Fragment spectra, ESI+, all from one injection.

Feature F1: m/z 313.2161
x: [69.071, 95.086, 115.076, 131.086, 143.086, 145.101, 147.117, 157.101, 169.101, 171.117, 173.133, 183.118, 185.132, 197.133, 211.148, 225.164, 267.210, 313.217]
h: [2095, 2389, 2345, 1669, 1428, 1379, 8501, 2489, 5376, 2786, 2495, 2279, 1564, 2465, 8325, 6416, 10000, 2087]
label: ["C5H9+", "C7H11+", "C6H11O2+", "C10H11+", "C11H11+", "C11H13+", "C11H15+", "C12H13+", "C13H13+", "C13H15+", "C13H17+", "C14H15+", "C14H17+", "C15H17+", "C16H19+", "C17H21+", null, "C21H29O2+ precursor"]
Annotation?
The ion is C21H29O2+. (p = 1.00). Eluted at 569 s.

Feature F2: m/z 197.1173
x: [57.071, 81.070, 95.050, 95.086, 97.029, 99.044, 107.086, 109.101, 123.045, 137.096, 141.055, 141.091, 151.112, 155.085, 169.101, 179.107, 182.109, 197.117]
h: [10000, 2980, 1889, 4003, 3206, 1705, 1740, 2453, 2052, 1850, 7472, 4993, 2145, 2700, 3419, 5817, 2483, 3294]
label: ["C4H9+", "C6H9+", "C6H7O+", "C7H11+", "C5H5O2+", "C5H7O2+", "C8H11+", "C8H13+", "C7H7O2+", "C9H13O+", "C7H9O3+", "C8H13O2+", "C10H15O+", null, null, "C11H15O2+", null, "C11H17O3+ precursor"]
Which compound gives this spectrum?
C11H17O3+; most likely C11H16O3 as [M+H]+. No structure assigned. (p = 0.78). Eluted at 571 s.

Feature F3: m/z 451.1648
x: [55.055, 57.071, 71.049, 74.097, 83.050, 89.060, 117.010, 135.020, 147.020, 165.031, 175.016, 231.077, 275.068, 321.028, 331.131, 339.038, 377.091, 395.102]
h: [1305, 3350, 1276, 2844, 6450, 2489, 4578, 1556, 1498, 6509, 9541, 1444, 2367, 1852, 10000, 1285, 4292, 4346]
label: ["C4H7+", "C4H9+", "C4H7O+", null, "C5H7O+", "C4H9O2+", null, "C4H8O3P+", "C5H8O3P+", "C5H10O4P+", "C6H8O4P+", null, null, null, null, null, "C15H23O7P2+", "C15H25O8P2+"]
What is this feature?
Tentative composition C19H33O8P2+. (p = 0.61). Eluted at 575 s.

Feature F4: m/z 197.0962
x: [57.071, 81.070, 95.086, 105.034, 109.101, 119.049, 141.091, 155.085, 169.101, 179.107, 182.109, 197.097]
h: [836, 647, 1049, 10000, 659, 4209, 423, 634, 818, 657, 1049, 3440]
label: [null, "C6H9+", null, "C7H5O+", null, "C8H7O+", null, "C12H11+", "C13H13+", null, null, "C14H13O+ precursor"]
Which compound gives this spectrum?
C14H13O+; most likely C14H12O as [M+H]+. No structure assigned. (p = 0.84). Eluted at 576 s.

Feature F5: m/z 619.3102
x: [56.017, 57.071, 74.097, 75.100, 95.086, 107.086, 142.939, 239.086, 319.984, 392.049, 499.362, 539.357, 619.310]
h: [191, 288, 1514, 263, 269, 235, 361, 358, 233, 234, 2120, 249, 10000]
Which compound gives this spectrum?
By mass alone: 107.086 C8H11+, 95.086 C7H11+, 74.097 C4H12N+. Formula: undetermined. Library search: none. Eluted at 577 s.

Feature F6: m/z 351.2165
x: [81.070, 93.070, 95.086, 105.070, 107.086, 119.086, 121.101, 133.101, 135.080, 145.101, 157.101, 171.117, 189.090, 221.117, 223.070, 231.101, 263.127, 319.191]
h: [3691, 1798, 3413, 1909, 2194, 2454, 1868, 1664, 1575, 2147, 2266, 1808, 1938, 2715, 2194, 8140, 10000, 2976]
label: ["C6H9+", "C7H9+", "C7H11+", "C8H9+", "C8H11+", "C9H11+", "C9H13+", "C10H13+", "C9H11O+", "C11H13+", "C12H13+", "C13H15+", null, null, null, null, null, "C19H27O4+"]
Which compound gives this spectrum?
C20H31O5+; most likely C20H30O5 as [M+H]+. No structure assigned. (p = 0.90). Eluted at 579 s.

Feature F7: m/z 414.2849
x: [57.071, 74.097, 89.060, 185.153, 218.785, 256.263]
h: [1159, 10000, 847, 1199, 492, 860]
label: ["C4H9+", "C4H12N+", null, null, null, null]
Which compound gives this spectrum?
Tentative composition C22H40NO6+. A better scan would help confirm this. (p = 0.72). Eluted at 581 s.

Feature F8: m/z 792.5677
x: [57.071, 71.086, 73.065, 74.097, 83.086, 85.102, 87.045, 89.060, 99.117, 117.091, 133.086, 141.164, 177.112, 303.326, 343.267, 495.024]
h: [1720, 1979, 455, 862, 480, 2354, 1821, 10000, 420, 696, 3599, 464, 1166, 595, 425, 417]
label: ["C4H9+", "C5H11+", "C4H9O+", null, "C6H11+", "C6H13+", "C4H7O2+", "C4H9O2+", "C7H15+", "C6H13O2+", "C6H13O3+", "C10H21+", "C8H17O4+", null, null, null]
Annotation?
[M+NH4]+ of C38H78O15; a weak lead is CCCCCCCCCCOCCOCCOCCOCCOCCOCCOCCOCCOCCOCCOCCOCCOCCOCCO or something close to it. (p = 0.70). Eluted at 584 s.
Possible structures for C38H78O15 [M+NH4]+ (probability): CCCCCCCCCCOCCOCCOCCOCCOCCOCCOCCOCCOCCOCCOCCOCCOCCOCCO: 0.70; not listed: 0.30

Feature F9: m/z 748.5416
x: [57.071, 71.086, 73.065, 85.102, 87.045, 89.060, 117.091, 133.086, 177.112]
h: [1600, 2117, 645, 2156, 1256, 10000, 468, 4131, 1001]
label: ["C4H9+", "C5H11+", "C4H9O+", "C6H13+", "C4H7O2+", "C4H9O2+", "C6H13O2+", "C6H13O3+", "C8H17O4+"]
What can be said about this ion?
[M+NH4]+ of C36H74O14; a weak lead is CCCCCCCCCCOCCOCCOCCOCCOCCOCCOCCOCCOCCOCCOCCOCCOCCO or something close to it. (p = 0.61). Eluted at 584 s.
Possible structures for C36H74O14 [M+NH4]+ (probability): CCCCCCCCCCOCCOCCOCCOCCOCCOCCOCCOCCOCCOCCOCCOCCOCCO: 0.61; not listed: 0.39

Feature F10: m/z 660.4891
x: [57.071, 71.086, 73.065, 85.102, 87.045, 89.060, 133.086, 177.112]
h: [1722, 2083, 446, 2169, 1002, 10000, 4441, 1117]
label: ["C4H9+", "C5H11+", "C4H9O+", "C6H13+", "C4H7O2+", "C4H9O2+", "C6H13O3+", "C8H17O4+"]
What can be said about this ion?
[M+NH4]+ of C32H66O12; a weak lead is CCCCCCCCCCOCCOCCOCCOCCOCCOCCOCCOCCOCCOCCOCCO or something close to it. (p = 0.61). Eluted at 585 s.
Possible structures for C32H66O12 [M+NH4]+ (probability): CCCCCCCCCCOCCOCCOCCOCCOCCOCCOCCOCCOCCOCCOCCO: 0.61; not listed: 0.39

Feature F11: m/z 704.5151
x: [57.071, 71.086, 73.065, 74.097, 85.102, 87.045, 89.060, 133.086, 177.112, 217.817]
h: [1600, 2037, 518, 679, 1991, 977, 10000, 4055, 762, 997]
label: ["C4H9+", "C5H11+", "C4H9O+", null, "C6H13+", "C4H7O2+", "C4H9O2+", "C6H13O3+", "C8H17O4+", null]
Annotation?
[M+NH4]+ of C34H70O13; a weak lead is CCCCCCCCCCOCCOCCOCCOCCOCCOCCOCCOCCOCCOCCOCCOCCO or something close to it. (p = 0.57). Eluted at 586 s.
Possible structures for C34H70O13 [M+NH4]+ (probability): CCCCCCCCCCOCCOCCOCCOCCOCCOCCOCCOCCOCCOCCOCCOCCO: 0.57; not listed: 0.43

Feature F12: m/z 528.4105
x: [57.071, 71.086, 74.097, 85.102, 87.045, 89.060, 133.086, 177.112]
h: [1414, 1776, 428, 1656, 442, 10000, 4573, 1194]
label: ["C4H9+", "C5H11+", null, "C6H13+", "C4H7O2+", "C4H9O2+", "C6H13O3+", "C8H17O4+"]
Annotation?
Likely CCCCCCCCCCOCCOCCOCCOCCOCCOCCOCCOCCO or a close isomer (C26H54O9, [M+NH4]+). (p = 0.71). Eluted at 588 s.
Possible structures for C26H54O9 [M+NH4]+ (probability): CCCCCCCCCCOCCOCCOCCOCCOCCOCCOCCOCCO: 0.71; not listed: 0.29

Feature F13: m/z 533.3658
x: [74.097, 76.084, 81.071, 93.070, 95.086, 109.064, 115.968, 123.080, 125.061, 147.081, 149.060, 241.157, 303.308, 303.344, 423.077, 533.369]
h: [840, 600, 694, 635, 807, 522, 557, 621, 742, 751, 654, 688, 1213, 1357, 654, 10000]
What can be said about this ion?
The ion is C26H54NaO9+. This ion alone may not settle the call. Eluted at 589 s.

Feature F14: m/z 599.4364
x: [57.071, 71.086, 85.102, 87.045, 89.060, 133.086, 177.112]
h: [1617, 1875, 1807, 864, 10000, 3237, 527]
label: ["C4H9+", "C5H11+", "C6H13+", "C4H7O2+", "C4H9O2+", "C6H13O3+", "C8H17O4+"]
Best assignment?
[M+H]+ of C30H62O11; a weak lead is CCCCCCCCCCOCCOCCOCCOCCOCCOCCOCCOCCOCCOCCO or something close to it. (p = 0.61). Eluted at 591 s.
Possible structures for C30H62O11 [M+H]+ (probability): CCCCCCCCCCOCCOCCOCCOCCOCCOCCOCCOCCOCCOCCO: 0.61; CCCCCCC(CCC)OCCOCCOCCOCCOCCOCCOCCOCCOCCOCCO: 0.03; not listed: 0.36

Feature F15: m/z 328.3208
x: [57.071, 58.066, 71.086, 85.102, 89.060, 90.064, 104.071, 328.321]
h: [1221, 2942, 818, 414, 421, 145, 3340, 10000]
label: ["C4H9+", "C3H8N+", "C5H11+", "C6H13+", null, null, "C4H10NO2+", "C20H42NO2+ precursor"]
What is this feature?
Likely carboxymethyl-hexadecyl-dimethylazanium, CCCCCCCCCCCCCCCC[N+](C)(C)CC(=O)[O-] or a close isomer (C20H41NO2, [M+H]+). (p = 0.81). Eluted at 592 s.
Possible structures for C20H41NO2 [M+H]+ (probability): carboxymethyl-hexadecyl-dimethylazanium, CCCCCCCCCCCCCCCC[N+](C)(C)CC(=O)[O-]: 0.81; not listed: 0.19

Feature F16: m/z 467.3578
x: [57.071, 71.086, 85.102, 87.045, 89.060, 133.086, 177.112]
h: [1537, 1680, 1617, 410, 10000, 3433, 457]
label: ["C4H9+", "C5H11+", "C6H13+", "C4H7O2+", "C4H9O2+", "C6H13O3+", "C8H17O4+"]
Which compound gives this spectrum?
[M+H]+ of C24H50O8; a weak lead is CCCCCCCCCCOCCOCCOCCOCCOCCOCCOCCO or something close to it. (p = 0.56). Eluted at 593 s.
Possible structures for C24H50O8 [M+H]+ (probability): CCCCCCCCCCOCCOCCOCCOCCOCCOCCOCCO: 0.56; not listed: 0.44

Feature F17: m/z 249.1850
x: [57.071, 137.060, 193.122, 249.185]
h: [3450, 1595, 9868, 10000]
label: ["C4H9+ from *C(C)(C)C", "C8H9O2+", "C12H17O2+ from *c1cc(C(C)=O)cc(C(C)(C)C)c1O", "C16H25O2+ precursor"]
Identity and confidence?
Likely 3',5'-Bis(tert-butyl)-4'-hydroxyacetophenone, CC(=O)c1cc(C(C)(C)C)c(O)c(C(C)(C)C)c1 (C16H24O2, [M+H]+). (p = 0.76). Eluted at 599 s.
Possible structures for C16H24O2 [M+H]+ (probability): 3',5'-Bis(tert-butyl)-4'-hydroxyacetophenone, CC(=O)c1cc(C(C)(C)C)c(O)c(C(C)(C)C)c1: 0.76; 1-(3,5-ditert-butyl-2-hydroxyphenyl)ethanone, CC(=O)c1cc(C(C)(C)C)cc(C(C)(C)C)c1O: 0.03; 7-tert-butyl-2,2,8-trimethyl-3,4-dihydrochromen-6-ol, Cc1c2c(cc(O)c1C(C)(C)C)CCC(C)(C)O2: 0.03; not listed: 0.18

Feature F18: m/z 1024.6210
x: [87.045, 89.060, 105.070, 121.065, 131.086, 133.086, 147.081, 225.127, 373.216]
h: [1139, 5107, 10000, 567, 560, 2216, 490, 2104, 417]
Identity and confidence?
By mass alone: 133.086 C6H13O3+, 131.086 C10H11+, 121.065 C8H9O+, 105.070 C8H9+, 89.060 C4H9O2+, 87.045 C4H7O2+. Commonly read as 133.086 (polyethylene glycol unit), 89.060 (polyethylene glycol unit), though other structures fit. Formula: undetermined. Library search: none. Eluted at 599 s.

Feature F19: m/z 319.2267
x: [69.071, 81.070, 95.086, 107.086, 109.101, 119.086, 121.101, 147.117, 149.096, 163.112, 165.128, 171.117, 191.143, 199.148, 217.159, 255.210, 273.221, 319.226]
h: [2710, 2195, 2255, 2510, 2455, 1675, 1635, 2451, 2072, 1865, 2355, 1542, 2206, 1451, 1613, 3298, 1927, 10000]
label: ["C5H9+", "C6H9+", "C7H11+", "C8H11+", "C8H13+", "C9H11+", "C9H13+", "C11H15+", "C10H13O+", "C11H15O+", "C11H17O+", "C13H15+", "C13H19O+", "C15H19+", "C15H21O+", null, "C19H29O+", "C20H31O3+ precursor"]
What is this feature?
C20H31O3+; most likely C20H30O3 as [M+H]+. No structure assigned. (p = 0.75). Eluted at 603 s.
Possible structures (probability): Isosteviol, CC12CCC3C(CCC4C(C)(C(=O)O)CCCC34C)(CC1=O)C2 as [M+H]+: 0.12; Steviol, C=C1CC23CCC4C(C)(C(=O)O)CCCC4(C)C2CCC1(O)C3 as [M+H]+: 0.09; C=C1CCC2C(C)(C(=O)O)CCCC2(C)C1CCC(=CCO)CO as [M+H-H2O]+: 0.07; CC(C)C1=CC2(O)CCC3C(C)(C)CCCC34C(=O)OC24CC1 as [M+H]+: 0.05; not listed: 0.67

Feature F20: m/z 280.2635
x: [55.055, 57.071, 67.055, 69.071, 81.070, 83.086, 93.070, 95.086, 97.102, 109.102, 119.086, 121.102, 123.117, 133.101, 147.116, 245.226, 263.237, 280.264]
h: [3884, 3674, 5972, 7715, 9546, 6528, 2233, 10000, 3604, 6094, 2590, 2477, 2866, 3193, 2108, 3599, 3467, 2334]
label: ["C4H7+", "C4H9+", "C5H7+", "C5H9+", "C6H9+", "C6H11+", "C7H9+", "C7H11+", "C7H13+", "C8H13+", "C9H11+", "C9H13+", "C9H15+", "C10H13+", "C11H15+", "C18H29+", "C18H31O+", "C18H34NO+ precursor"]
What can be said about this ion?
Tentatively the lipid FA 18:2 amide (C18H33NO, [M+H]+). (p = 0.66). Eluted at 604 s.

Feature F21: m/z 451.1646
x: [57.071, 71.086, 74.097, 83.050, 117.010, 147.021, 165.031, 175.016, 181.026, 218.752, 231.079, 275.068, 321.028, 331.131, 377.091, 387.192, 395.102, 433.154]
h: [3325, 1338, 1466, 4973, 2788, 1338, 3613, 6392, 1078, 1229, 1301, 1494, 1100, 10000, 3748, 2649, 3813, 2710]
label: ["C4H9+", "C5H11+", null, "C5H7O+", null, "C5H8O3P+", "C5H10O4P+", "C6H8O4P+", "C5H10O5P+", null, "C10H16O4P+", null, null, null, null, null, "C15H25O8P2+", "C19H31O7P2+"]
What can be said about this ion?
Tentative composition C19H33O8P2+. (p = 0.61). Eluted at 606 s.

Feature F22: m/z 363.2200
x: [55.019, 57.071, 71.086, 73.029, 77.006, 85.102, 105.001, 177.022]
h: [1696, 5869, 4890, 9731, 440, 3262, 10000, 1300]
label: ["C3H3O+", "C4H9+", "C5H11+", "C3H5O2+", "C2H5OS+", "C6H13+", "C3H5O2S+", "C6H9O4S+"]
Annotation?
Tentative composition C18H35O5S+. (p = 0.80). Eluted at 606 s.
Possible structures for C18H34O5S [M+H]+ (probability): CCCCCCCCCCCCOC(=O)CCS(=O)CCC(=O)O (in silico): 0.17; not listed: 0.83

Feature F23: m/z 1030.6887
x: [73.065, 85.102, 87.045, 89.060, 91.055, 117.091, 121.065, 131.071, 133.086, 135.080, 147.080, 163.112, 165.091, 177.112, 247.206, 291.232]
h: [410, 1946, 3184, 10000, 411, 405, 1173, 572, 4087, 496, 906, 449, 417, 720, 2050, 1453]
label: ["C4H9O+", "C6H13+ from *CCCCCC", "C4H7O2+", "C4H9O2+ from *CCOCCO", "C7H7+ benzyl/tropylium", "C6H13O2+", "C8H9O+", "C6H11O3+", "C6H13O3+ from *CCOCCOCCO", "C9H11O+", "C10H11O+", "C11H15O+", "C10H13O2+", "C8H17O4+ from *CCOCCOCCOCCO", "C17H27O+ from *CCOc1ccc(CCCCCCCCC)cc1", "C19H31O2+ from *CCOCCOc1ccc(CCCCCCCCC)cc1"]
Which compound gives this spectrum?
Likely CCCCCCCCCc1ccc(OCCOCCOCCOCCOCCOCCOCCOCCOCCOCCOCCOCCOCCOCCOCCOCCOCCOCCO)cc1 (C51H96O19, [M+NH4]+). (p = 0.74). Eluted at 606 s.
Possible structures for C51H96O19 [M+NH4]+ (probability): CCCCCCCCCc1ccc(OCCOCCOCCOCCOCCOCCOCCOCCOCCOCCOCCOCCOCCOCCOCCOCCOCCOCCO)cc1: 0.74; not listed: 0.26

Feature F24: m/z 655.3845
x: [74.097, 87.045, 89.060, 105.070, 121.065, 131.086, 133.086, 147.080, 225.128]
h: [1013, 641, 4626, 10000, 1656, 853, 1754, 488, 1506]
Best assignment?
By mass alone: 133.086 C6H13O3+, 131.086 C10H11+, 121.065 C8H9O+, 105.070 C8H9+, 89.060 C4H9O2+, 87.045 C4H7O2+, 74.097 C4H12N+. Commonly read as 133.086 (polyethylene glycol unit), 89.060 (polyethylene glycol unit), though other structures fit. Formula: undetermined. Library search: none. Eluted at 607 s.

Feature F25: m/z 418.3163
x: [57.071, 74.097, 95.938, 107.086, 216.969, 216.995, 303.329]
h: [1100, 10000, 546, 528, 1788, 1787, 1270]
label: ["C4H9+", "C4H12N+", null, "C8H11+", null, null, null]
Annotation?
Tentative composition C22H44NO6+. (p = 0.71). Eluted at 608 s.

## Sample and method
Source given for the study: environmental samples
Instrument: Q Exactive HF
Preparation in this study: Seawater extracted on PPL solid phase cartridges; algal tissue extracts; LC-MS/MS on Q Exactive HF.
This injection: extract: PPL solid phase extraction; material: seawater dissolved organic matter; setting: kelp forest site 2; water position: Benthos
Title: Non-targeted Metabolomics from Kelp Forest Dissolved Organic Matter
